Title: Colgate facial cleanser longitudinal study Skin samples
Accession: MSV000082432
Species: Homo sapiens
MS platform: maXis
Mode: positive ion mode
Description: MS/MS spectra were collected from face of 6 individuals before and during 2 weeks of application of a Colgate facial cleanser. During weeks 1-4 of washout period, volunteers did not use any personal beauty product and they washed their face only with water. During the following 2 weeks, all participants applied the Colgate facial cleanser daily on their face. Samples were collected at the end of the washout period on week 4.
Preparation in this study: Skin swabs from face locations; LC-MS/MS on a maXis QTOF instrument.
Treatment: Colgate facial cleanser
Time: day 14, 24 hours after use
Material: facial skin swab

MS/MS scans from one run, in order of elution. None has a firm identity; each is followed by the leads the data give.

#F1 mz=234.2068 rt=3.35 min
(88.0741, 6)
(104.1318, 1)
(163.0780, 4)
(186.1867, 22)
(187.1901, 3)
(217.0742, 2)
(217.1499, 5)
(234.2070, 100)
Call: The ion is C12H28NO3+. A better scan would help confirm this.

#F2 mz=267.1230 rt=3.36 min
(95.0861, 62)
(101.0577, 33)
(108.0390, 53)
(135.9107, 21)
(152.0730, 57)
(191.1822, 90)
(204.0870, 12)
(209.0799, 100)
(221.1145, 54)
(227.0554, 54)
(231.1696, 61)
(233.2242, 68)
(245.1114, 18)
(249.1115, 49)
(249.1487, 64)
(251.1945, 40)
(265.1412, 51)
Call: Precursor loses H2O to 249.1115. Small ions: 95.0861 C7H11+.

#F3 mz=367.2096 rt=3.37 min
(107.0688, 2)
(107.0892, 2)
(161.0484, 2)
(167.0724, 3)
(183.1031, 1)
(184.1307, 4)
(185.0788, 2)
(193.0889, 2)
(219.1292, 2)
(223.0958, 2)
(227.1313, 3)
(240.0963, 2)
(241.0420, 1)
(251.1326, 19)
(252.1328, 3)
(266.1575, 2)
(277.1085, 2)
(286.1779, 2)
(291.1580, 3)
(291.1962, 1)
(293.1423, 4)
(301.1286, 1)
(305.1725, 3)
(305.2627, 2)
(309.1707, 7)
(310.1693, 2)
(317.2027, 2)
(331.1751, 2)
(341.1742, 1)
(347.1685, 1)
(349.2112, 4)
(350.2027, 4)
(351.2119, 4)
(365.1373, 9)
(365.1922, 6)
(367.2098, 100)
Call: Best ion formula, uncertain: C18H32NaO6+. A better scan would help confirm this.

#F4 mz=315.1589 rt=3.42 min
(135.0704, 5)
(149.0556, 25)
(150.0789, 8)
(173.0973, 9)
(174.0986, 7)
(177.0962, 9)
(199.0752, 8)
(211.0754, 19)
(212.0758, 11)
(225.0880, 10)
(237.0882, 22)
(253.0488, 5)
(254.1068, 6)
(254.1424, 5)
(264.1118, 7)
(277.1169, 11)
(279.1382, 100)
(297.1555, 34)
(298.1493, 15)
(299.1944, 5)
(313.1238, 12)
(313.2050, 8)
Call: Ion C19H23O4+, likely [M+H]+ of C19H22O4; structure open. Some main peaks are unassigned, so the spectrum may be mixed.

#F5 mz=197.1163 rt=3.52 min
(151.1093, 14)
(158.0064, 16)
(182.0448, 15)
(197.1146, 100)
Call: Best ion formula, uncertain: C9H18NaO3+. This ion alone may not settle the call.

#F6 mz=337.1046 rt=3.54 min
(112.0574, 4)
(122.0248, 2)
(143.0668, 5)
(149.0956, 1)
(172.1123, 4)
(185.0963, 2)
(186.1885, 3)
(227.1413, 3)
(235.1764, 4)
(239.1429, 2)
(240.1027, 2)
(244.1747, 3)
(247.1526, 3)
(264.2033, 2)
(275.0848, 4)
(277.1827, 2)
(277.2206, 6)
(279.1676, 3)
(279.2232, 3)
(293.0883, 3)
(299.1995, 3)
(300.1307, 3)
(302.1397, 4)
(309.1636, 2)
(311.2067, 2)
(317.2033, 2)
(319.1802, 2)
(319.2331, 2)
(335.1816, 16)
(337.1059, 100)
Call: Best ion formula, uncertain: C18H18NaO5+. This ion alone may not settle the call.

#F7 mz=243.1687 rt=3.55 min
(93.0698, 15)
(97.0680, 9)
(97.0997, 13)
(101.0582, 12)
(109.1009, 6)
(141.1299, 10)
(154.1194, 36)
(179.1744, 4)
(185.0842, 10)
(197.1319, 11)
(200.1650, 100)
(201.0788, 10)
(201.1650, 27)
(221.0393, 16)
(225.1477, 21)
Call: Small ions: 109.1009 C8H13+, 97.0997 C7H13+, 93.0698 C7H9+.

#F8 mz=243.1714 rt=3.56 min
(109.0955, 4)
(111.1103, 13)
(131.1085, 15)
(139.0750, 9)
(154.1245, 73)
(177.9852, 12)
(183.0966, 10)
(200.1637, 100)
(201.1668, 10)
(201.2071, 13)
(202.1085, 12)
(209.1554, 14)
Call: Best ion formula, uncertain: C12H23N2O3+. A better scan would help confirm this.

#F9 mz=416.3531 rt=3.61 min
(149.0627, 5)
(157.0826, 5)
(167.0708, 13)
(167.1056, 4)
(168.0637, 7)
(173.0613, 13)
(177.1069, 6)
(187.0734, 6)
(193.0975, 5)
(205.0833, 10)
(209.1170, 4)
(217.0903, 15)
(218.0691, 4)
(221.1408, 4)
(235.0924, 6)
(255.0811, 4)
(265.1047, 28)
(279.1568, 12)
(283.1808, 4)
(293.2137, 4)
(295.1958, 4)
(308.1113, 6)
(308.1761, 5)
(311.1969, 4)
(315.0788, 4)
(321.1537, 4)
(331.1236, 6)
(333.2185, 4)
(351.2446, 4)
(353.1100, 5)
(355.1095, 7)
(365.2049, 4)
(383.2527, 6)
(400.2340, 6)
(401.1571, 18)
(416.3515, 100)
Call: Best ion formula, uncertain: C27H46NO2+. A better scan would help confirm this.

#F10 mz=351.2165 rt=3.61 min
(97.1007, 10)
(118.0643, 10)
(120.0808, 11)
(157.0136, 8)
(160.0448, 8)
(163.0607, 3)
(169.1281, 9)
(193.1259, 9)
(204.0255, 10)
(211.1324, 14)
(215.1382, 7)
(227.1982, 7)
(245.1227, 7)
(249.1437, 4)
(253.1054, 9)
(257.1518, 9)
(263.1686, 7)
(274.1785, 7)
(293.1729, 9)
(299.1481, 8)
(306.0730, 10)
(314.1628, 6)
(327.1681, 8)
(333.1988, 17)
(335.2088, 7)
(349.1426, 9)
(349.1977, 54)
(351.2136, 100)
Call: Small ions: 120.0808 C8H10N+, 97.1007 C7H13+.

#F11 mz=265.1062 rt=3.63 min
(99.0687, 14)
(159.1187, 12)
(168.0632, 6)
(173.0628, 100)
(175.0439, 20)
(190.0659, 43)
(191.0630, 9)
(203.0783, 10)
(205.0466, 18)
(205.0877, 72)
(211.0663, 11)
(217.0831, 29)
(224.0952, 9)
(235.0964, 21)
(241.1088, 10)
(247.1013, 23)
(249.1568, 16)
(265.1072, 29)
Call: Best ion formula, uncertain: C14H17O5+. Some main peaks are unassigned, so the spectrum may be mixed.

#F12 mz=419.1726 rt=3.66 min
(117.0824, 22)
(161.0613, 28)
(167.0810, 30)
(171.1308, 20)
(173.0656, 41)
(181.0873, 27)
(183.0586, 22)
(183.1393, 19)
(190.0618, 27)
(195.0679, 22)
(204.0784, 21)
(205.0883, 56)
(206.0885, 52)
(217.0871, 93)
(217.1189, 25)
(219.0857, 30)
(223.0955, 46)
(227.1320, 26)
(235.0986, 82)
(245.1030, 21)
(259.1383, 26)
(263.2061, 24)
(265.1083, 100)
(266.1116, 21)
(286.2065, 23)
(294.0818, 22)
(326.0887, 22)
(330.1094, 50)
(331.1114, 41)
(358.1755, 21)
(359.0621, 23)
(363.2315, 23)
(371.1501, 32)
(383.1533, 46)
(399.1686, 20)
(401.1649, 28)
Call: The ion is C22H27O8+. A better scan would help confirm this.

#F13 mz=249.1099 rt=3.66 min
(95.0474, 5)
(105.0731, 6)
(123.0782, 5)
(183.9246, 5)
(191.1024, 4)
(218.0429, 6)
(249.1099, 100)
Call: Best ion formula, uncertain: C12H18NaO4+.

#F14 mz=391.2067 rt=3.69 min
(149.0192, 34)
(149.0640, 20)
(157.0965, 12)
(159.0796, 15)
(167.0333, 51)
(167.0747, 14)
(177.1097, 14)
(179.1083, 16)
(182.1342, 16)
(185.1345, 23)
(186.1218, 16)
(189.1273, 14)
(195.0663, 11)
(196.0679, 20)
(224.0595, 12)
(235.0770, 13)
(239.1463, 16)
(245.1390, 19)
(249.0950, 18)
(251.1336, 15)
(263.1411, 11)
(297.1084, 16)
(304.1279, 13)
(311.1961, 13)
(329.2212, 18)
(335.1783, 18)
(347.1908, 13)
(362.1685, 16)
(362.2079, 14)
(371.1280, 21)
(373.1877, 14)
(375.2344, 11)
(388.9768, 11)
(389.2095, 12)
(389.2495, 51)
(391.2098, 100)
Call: Best ion formula, uncertain: C20H32NaO6+. A better scan would help confirm this.

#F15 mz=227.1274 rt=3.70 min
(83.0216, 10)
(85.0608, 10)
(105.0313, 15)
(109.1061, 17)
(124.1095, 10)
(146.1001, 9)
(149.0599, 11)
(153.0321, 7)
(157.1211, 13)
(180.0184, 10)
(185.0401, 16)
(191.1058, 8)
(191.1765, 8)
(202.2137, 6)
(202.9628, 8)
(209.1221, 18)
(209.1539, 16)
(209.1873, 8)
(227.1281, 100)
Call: The ion is C12H19O4+. A better scan would help confirm this.
